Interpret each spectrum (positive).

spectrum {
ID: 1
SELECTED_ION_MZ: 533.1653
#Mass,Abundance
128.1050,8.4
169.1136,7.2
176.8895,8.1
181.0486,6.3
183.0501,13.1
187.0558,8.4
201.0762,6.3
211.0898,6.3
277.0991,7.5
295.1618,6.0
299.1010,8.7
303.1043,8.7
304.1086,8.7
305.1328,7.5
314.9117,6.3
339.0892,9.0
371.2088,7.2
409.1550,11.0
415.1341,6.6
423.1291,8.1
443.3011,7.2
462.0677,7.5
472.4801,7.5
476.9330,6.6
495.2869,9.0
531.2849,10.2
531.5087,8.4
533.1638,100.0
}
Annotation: Tentative composition C24H30NaO12+. This ion alone may not settle the call. tR 171 s.

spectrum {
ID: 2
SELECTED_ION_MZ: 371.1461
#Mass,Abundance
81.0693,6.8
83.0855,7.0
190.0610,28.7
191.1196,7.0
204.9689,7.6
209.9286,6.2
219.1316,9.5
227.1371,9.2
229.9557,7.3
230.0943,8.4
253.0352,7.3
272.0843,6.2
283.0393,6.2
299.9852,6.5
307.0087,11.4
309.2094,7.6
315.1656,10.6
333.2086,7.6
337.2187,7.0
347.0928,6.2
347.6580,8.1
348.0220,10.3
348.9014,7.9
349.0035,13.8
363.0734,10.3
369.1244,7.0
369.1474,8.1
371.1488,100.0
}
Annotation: By mass alone: 83.0855 C6H11+, 81.0693 C6H9+. Formula: undetermined. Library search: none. tR 272 s.

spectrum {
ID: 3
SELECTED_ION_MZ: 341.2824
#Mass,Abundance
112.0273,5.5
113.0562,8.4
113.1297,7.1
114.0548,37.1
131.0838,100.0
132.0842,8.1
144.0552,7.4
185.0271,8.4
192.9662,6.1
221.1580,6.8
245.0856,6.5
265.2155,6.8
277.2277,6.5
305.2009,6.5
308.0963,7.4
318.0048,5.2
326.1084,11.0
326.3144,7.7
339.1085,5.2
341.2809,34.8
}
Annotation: By mass alone: 114.0548 C5H8NO2+. Formula: undetermined. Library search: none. tR 362 s.

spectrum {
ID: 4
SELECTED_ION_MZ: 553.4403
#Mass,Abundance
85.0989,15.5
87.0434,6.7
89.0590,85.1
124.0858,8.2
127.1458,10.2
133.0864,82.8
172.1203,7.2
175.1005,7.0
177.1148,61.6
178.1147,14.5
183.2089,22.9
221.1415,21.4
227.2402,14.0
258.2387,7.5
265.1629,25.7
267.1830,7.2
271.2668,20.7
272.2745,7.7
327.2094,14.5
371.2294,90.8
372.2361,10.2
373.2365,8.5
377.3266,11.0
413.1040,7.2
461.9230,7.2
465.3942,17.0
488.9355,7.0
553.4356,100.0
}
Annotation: By mass alone: 133.0864 C6H13O3+, 89.0590 C4H9O2+, 87.0434 C4H7O2+. Often a marker: 133.0864 (polyethylene glycol unit), 89.0590 (polyethylene glycol unit); isomers are possible. Formula: undetermined. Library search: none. tR 400 s.

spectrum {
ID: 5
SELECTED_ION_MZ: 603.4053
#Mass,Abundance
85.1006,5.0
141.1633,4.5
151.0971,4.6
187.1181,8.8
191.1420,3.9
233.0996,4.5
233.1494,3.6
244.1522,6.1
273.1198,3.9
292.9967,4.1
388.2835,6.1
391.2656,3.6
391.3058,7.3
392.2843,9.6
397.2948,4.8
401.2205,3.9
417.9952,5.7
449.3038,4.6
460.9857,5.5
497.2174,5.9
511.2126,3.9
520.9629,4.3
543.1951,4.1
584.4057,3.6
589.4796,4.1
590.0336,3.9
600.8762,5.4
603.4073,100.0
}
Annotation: Tentative composition C30H60NaO10+. This ion alone may not settle the call. tR 405 s.

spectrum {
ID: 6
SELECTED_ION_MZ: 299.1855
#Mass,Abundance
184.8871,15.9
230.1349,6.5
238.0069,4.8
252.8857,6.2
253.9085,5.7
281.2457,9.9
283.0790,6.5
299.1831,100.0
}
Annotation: Tentative composition C16H27O5+. tR 517 s.
